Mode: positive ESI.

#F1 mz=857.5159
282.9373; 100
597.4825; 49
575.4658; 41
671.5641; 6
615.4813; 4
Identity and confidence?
Tentative composition C43H79NaO13P+. A better scan would help confirm this. Some main peaks are unassigned, so the spectrum may be mixed. RT = 904 s

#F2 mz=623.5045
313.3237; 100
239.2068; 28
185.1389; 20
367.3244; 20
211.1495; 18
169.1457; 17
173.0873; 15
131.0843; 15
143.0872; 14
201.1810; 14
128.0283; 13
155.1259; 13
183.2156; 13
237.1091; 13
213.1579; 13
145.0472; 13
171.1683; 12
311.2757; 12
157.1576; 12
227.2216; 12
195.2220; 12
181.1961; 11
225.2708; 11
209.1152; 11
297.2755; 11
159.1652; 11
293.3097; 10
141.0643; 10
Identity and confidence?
The ion is C41H67O4+. A better scan would help confirm this. Some main peaks are unassigned, so the spectrum may be mixed. RT = 889 s

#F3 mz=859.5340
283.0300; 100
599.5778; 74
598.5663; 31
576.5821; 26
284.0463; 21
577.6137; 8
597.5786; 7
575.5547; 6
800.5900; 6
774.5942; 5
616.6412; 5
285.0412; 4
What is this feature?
Tentative composition C45H80O13P+. A better scan would help confirm this. RT = 910 s

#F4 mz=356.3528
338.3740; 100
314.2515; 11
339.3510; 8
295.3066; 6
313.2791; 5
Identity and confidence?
Tentative composition C22H46NO2+. Some main peaks are unassigned, so the spectrum may be mixed. RT = 886 s

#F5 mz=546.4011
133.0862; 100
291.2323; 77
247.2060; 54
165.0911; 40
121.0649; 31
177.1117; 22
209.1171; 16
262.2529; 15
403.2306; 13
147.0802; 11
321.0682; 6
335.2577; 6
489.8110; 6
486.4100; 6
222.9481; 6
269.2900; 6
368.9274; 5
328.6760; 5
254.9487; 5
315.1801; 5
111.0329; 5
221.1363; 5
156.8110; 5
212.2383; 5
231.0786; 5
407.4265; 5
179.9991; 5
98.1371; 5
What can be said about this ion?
Tentatively CCCCCCCCCc1ccc(OCCOCCOCCOCCOCCOCCOCCO)cc1 or a related isomer (C29H52O8, [M+NH4]+). Estimated probability 0.51. RT = 885 s.
Peaks: 315.1801 = C16H27O6+ | 291.2323 = C19H31O2+ | 262.2529 = C18H32N+ | 247.2060 = C17H27O+ | 212.2383 = C14H30N+ | 209.1171 = C12H17O3+ | 165.0911 = C10H13O2+ | 147.0802 = C10H11O+ | 121.0649 = C8H9O+
Chance of each structure for C29H52O8 [M+NH4]+: CCCCCCCCCc1ccc(OCCOCCOCCOCCOCCOCCOCCO)cc1: 0.21 | CCCCCCC(C)(C)c1ccc(OCCOCCOCCOCCOCCOCCOCCO)cc1: 0.17 | something else: 0.62

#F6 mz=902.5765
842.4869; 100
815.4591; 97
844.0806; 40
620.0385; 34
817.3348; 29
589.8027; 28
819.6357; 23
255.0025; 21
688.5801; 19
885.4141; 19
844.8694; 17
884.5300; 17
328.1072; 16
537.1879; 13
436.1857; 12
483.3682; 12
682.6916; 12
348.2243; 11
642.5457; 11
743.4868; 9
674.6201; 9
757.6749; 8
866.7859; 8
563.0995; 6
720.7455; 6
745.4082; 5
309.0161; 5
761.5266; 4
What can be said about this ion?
Tentative composition C47H85NO13P+. A better scan would help confirm this. RT = 919 s

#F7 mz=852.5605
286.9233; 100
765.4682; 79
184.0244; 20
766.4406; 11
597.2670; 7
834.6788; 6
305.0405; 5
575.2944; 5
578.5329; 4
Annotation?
The ion is C43H83NO13P+. This ion alone may not settle the call. Some main peaks are unassigned, so the spectrum may be mixed. RT = 902 s

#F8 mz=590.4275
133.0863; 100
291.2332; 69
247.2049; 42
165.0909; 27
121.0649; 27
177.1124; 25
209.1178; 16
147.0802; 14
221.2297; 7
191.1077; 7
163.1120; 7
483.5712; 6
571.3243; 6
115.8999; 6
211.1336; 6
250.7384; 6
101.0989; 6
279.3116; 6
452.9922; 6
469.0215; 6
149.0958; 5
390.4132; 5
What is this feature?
Tentatively CCCCCCCCCc1ccc(OCCOCCOCCOCCOCCOCCOCCOCCO)cc1 or a related isomer (C31H56O9, [M+NH4]+). Estimated probability 0.52. RT = 884 s.
Peaks: 291.2332 = C19H31O2+ | 211.1336 = C12H19O3+ | 209.1178 = C12H17O3+ | 191.1077 = C12H15O2+ | 165.0909 = C10H13O2+ | 163.1120 = C11H15O+ | 149.0958 = C10H13O+ | 147.0802 = C10H11O+ | 121.0649 = C8H9O+
Chance of each structure for C31H56O9 [M+NH4]+: CCCCCCCCCc1ccc(OCCOCCOCCOCCOCCOCCOCCOCCO)cc1: 0.33 | CCC(C)CCC(CC)c1ccc(OCCOCCOCCOCCOCCOCCOCCOCCO)cc1: 0.04 | CCCCCCC(C)(C)c1ccc(OCCOCCOCCOCCOCCOCCOCCOCCO)cc1: 0.04 | CCCCC(CCCC)c1ccc(OCCOCCOCCOCCOCCOCCOCCOCCO)cc1: 0.03 | something else: 0.56

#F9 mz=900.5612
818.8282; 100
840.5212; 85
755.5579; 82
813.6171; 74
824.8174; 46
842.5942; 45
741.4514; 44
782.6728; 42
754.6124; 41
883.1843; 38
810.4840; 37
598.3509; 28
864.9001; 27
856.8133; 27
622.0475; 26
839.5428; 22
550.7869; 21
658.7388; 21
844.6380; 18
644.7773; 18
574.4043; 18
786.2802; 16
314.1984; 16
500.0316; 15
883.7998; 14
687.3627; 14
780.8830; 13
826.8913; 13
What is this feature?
Tentative composition C47H83NO13P+. A better scan would help confirm this. Some main peaks are unassigned, so the spectrum may be mixed. RT = 883 s

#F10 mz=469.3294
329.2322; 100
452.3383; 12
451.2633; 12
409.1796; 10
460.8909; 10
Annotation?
Tentative composition C28H46NaO4+. A better scan would help confirm this. Some main peaks are unassigned, so the spectrum may be mixed. RT = 903 s

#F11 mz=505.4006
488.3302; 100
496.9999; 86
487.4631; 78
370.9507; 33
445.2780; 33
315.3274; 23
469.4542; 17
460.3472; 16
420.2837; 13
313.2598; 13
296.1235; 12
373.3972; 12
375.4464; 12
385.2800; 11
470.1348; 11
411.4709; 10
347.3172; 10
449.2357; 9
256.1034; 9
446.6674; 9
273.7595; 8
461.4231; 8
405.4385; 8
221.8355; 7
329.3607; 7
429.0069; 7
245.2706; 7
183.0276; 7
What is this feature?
Tentative composition C30H53N2O4+. A better scan would help confirm this. Some main peaks are unassigned, so the spectrum may be mixed. RT = 904 s

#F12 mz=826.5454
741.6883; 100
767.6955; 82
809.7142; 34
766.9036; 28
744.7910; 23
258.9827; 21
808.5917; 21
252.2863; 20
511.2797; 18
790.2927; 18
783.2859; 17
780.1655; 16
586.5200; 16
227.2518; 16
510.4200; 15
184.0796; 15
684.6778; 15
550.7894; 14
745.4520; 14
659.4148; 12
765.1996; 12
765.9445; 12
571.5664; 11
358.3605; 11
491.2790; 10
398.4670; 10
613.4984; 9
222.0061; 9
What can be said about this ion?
Tentative composition C41H81NO13P+. This ion alone may not settle the call. Some main peaks are unassigned, so the spectrum may be mixed. RT = 899 s

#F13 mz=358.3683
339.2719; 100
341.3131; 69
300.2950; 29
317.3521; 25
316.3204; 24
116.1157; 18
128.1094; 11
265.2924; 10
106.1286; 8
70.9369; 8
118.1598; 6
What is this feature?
The ion is C22H48NO2+. Some main peaks are unassigned, so the spectrum may be mixed. RT = 889 s

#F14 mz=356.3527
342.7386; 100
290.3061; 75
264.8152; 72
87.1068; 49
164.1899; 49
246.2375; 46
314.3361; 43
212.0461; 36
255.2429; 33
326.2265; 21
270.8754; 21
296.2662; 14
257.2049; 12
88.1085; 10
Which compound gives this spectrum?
Tentative composition C22H46NO2+. Some main peaks are unassigned, so the spectrum may be mixed. RT = 906 s

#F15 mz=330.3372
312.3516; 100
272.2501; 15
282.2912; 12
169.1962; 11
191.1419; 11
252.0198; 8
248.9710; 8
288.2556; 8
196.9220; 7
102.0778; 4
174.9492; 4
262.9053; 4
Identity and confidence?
Tentative composition C20H44NO2+. Some main peaks are unassigned, so the spectrum may be mixed. RT = 911 s

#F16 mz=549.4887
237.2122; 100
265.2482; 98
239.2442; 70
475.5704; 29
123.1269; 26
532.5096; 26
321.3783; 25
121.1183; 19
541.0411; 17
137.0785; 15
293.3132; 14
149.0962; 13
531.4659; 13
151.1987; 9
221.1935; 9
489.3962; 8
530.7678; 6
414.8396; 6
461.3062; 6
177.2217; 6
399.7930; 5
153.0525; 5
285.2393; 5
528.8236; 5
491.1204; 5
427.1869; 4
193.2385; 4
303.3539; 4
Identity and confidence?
The ion is C35H65O4+. A better scan would help confirm this. Some main peaks are unassigned, so the spectrum may be mixed. RT = 887 s

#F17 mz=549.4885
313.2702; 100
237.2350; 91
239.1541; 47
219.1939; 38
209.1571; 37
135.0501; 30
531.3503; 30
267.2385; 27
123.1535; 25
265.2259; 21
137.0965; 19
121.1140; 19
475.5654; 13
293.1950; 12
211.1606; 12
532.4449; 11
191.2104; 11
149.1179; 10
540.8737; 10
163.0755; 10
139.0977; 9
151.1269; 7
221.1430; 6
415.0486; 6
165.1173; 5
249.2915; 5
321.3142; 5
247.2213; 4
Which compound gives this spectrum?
Tentative composition C35H65O4+. A better scan would help confirm this. Some main peaks are unassigned, so the spectrum may be mixed. RT = 908 s

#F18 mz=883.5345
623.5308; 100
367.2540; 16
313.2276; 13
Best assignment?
Tentatively the lipid PI 38:6 (C47H79O13P, [M+H]+). A better scan would help confirm this. Estimated probability 0.69. RT = 888 s

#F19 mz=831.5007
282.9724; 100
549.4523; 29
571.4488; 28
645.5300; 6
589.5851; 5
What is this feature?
Tentative composition C41H77NaO13P+. A better scan would help confirm this. RT = 900 s

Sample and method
Species: Homo sapiens
Instrument: LTQ Orbitrap Velos
Time: 48 h
Material: cells
Treatment: viral protein NSP1 plasmid
Strain: HEK293T
Dataset: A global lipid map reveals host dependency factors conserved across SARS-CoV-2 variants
